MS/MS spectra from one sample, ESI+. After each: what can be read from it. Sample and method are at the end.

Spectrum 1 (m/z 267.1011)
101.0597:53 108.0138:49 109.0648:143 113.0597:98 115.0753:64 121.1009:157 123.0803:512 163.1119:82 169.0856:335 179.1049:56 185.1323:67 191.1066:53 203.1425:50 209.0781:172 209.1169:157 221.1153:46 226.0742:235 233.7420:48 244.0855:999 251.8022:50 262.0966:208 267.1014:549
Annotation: Tentative composition C17H15O3+. Possibly formed in the source. tR 145 s.

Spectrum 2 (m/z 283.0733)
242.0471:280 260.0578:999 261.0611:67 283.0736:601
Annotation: Reads as iron adduct ion (FeC11H19N2O3+). tR 144 s.

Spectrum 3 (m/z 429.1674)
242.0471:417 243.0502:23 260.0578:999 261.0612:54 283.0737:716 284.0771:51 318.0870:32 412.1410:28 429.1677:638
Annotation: No confident formula. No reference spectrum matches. tR 144 s.

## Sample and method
Organism or sample type: Streptomyces sp.
Acquired on: Q Exactive
Sample: material: culture extract; method: C18 reversed phase, positive mode DDA, Q Exactive; medium: ISP-2 agar; extract: methanol; time: 14 days
Data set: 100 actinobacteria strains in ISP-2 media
